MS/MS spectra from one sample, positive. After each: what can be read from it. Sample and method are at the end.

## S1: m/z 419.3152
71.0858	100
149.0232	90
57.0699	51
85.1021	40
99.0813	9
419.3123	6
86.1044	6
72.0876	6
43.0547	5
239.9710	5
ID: Best ion formula, uncertain: C26H43O4+. This spectrum alone may not be enough to confirm it. (p = 0.69).
Peaks: 43.0547: C3H7+; 57.0699: C4H9+; 71.0858: C5H11+; 149.0232: C8H5O3+; 419.3123: precursor

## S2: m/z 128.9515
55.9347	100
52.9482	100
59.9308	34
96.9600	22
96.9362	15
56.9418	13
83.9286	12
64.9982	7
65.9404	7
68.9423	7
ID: Likely inorganic or metal-containing ion. (p = 0.80).

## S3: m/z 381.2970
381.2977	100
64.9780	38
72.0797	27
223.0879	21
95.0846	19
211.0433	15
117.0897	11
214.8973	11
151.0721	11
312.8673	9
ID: By mass alone: 95.0846 C7H11+, 72.0797 C4H10N+.

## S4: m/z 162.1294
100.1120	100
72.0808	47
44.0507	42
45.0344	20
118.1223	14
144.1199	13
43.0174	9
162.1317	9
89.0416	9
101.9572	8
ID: By mass alone: 100.1120 C6H14N+, 72.0808 C4H10N+.

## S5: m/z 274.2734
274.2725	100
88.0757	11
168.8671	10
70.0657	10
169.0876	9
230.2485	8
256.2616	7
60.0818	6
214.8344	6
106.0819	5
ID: C16H36NO2+; most likely C16H35NO2 as [M+H]+. No structure assigned.

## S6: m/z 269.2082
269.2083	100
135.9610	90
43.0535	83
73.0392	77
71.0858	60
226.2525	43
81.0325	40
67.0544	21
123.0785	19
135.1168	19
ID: By mass alone: 71.0858 C5H11+, 67.0544 C5H7+, 43.0535 C3H7+.

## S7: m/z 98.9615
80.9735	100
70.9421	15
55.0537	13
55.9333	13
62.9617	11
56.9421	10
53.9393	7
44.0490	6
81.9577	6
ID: Likely inorganic or metal-containing ion. (p = 0.80).

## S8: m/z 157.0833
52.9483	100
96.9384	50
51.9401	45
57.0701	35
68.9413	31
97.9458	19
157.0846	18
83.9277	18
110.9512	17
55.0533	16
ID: Likely inorganic or metal-containing ion. (p = 0.80).

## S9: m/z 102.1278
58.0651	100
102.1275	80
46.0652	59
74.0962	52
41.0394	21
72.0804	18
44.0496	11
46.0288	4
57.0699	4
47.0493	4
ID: Likely Triethylamine, CCN(CC)CC (C6H15N, [M+H]+). Class: Organonitrogen compounds. (p = 0.80).
Possible structures for C6H15N [M+H]+ (probability): 0.80 Triethylamine, CCN(CC)CC; 0.20 none of these
Peaks: 41.0394: C3H5+ (C3H11N lost); 44.0496: C2H6N+ (C4H10 lost); 46.0652: C2H8N+ (C4H8 lost); 57.0699: C4H9+ (C2H7N lost); 58.0651: C3H8N+ (C3H8 lost); 72.0804: C4H10N+ (C2H6 lost); 74.0962: C4H12N+ (C2H4 lost); 102.1275: precursor

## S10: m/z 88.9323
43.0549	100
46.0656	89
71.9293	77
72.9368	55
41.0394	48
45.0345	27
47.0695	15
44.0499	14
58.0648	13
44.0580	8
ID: Probably not a sample metabolite as such: iron adduct ion, FeHO2+. (p = 0.97).

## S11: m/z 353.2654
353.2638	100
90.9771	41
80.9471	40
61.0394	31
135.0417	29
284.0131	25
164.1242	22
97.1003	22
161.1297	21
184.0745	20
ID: By mass alone: 97.1003 C7H13+.

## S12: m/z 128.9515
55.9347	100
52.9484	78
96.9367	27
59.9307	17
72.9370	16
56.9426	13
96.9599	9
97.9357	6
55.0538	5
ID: Likely inorganic or metal-containing ion. (p = 0.80).

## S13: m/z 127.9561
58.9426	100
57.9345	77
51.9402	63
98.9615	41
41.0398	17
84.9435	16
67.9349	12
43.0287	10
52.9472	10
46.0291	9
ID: Likely inorganic or metal-containing ion. (p = 0.80).

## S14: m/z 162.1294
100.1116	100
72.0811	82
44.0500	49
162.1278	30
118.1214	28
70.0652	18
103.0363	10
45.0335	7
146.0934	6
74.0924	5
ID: By mass alone: 100.1116 C6H14N+, 70.0652 C4H8N+, 44.0500 C2H6N+. Commonly read as 70.0652 (proline immonium), though other structures fit.

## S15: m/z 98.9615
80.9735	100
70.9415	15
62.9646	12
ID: Likely inorganic or metal-containing ion. (p = 0.80).

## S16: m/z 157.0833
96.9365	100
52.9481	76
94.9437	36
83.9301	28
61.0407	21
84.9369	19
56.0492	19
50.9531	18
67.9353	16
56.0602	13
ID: No confident match or formula.

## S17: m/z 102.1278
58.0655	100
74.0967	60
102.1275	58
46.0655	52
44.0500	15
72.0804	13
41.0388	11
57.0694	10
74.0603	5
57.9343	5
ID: Likely Triethylamine, CCN(CC)CC (C6H15N, [M+H]+). Class: Organonitrogen compounds. (p = 0.80).
Possible structures for C6H15N [M+H]+ (probability): 0.80 Triethylamine, CCN(CC)CC; 0.20 none of these
Peaks: 41.0388: C3H5+ (C3H11N lost); 44.0500: C2H6N+ (C4H10 lost); 46.0655: C2H8N+ (C4H8 lost); 57.0694: C4H9+ (C2H7N lost); 58.0655: C3H8N+ (C3H8 lost); 72.0804: C4H10N+ (C2H6 lost); 74.0967: C4H12N+ (C2H4 lost); 102.1275: precursor

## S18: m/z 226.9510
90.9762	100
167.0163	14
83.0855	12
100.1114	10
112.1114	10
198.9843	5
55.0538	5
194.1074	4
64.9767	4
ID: No confident match or formula.

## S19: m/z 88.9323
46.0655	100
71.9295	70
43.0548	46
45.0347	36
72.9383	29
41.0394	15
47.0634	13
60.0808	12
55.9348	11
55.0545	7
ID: Probably not a sample metabolite as such: iron adduct ion, FeHO2+. (p = 0.97).

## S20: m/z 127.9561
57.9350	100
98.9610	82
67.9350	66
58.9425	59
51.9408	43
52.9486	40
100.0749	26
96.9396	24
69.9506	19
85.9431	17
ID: Likely inorganic or metal-containing ion. (p = 0.80).

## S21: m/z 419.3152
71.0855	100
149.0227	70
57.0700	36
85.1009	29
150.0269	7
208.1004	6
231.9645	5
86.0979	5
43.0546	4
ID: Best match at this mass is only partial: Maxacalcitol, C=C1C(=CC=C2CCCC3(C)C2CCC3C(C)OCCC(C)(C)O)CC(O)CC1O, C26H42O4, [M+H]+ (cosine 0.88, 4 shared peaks). Candidate ion formulas, none certain: C26H43O4+ 0.94. The first would be C26H42O4 as [M+H]+. If C26H43O4+: fragment formulas: 149.0227 C8H5O3+, 85.1009 C6H13+, 71.0855 C5H11+, 57.0700 C4H9+, 43.0546 C3H7+.

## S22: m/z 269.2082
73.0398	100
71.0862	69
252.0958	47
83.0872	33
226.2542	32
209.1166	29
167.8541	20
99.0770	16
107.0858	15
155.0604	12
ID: By mass alone: 71.0862 C5H11+.

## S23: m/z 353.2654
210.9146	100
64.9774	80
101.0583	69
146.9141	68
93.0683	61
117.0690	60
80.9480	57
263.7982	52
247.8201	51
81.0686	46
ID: By mass alone: 117.0690 C9H9+.

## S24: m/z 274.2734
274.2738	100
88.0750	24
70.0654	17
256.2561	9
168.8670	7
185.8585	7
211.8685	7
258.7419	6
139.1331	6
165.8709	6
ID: Tentatively Lauryldiethanolamine, CCCCCCCCCCCCN(CCO)CCO or a related isomer (C16H35NO2, [M+H]+).

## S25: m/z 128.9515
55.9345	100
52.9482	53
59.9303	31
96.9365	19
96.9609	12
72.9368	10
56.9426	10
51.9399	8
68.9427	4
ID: Likely inorganic or metal-containing ion. (p = 0.80).

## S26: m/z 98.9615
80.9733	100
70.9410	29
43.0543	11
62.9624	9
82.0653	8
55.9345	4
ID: Likely inorganic or metal-containing ion. (p = 0.80).

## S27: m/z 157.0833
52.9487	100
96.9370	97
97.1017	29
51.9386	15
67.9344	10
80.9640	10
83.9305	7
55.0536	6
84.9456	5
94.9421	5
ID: Likely inorganic or metal-containing ion. (p = 0.80).

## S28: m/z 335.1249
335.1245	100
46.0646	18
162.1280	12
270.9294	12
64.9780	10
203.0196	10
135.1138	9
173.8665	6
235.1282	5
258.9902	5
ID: By mass alone: 162.1280 C11H16N+, 46.0646 C2H8N+.

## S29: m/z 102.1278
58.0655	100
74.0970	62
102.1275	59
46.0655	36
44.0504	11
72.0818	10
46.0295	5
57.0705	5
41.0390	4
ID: Likely Triethylamine, CCN(CC)CC (C6H15N, [M+H]+). (p = 0.80).
Possible structures for C6H15N [M+H]+ (probability): 0.80 Triethylamine, CCN(CC)CC; 0.20 none of these
Peaks: 41.0390: C3H5+ (C3H11N lost); 44.0504: C2H6N+ (C4H10 lost); 46.0655: C2H8N+ (C4H8 lost); 57.0705: C4H9+ (C2H7N lost); 58.0655: C3H8N+ (C3H8 lost); 74.0970: C4H12N+ (C2H4 lost); 102.1275: precursor

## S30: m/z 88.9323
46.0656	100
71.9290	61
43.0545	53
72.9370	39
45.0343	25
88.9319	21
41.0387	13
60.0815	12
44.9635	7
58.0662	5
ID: Probably not a sample metabolite as such: iron adduct ion, FeHO2+. (p = 0.97).

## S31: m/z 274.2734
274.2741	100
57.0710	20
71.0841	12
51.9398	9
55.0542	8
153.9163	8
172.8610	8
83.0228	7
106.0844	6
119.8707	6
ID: By mass alone: 55.0542 C4H7+.

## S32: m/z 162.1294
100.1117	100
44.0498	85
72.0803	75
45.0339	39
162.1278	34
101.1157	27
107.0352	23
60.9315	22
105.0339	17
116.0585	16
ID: By mass alone: 100.1117 C6H14N+, 72.0803 C4H10N+, 44.0498 C2H6N+.

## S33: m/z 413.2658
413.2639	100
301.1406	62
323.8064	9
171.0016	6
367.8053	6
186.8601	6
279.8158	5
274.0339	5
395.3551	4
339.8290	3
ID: C24H38NaO4+; most likely C24H38O4 as [M+Na]+. No structure assigned. Class: Benzene and substituted derivatives. (p = 0.86).
Possible structures for C24H38O4 [M+Na]+ (probability): 0.12 Dioctyl Phthalate, CCCCCCCCOC(=O)c1ccccc1C(=O)OCCCCCCCC; 0.08 Diisooctyl phthalate, CC(C)CCCCCOC(=O)c1ccccc1C(=O)OCCCCCC(C)C; 0.05 CCCCCCC(C)OC(=O)c1ccccc1C(=O)OC(C)CCCCCC; 0.75 none of these
Peaks: 301.1406: C16H22NaO4+; 413.2639: precursor

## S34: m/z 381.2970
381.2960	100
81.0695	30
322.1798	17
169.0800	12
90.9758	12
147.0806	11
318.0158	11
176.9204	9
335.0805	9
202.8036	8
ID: By mass alone: 81.0695 C6H9+.

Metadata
Species: Homo sapiens
Acquired on: 6545 Q-TOF LC/MS
Title: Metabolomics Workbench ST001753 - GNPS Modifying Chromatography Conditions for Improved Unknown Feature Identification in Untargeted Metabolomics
Keywords: GNPS
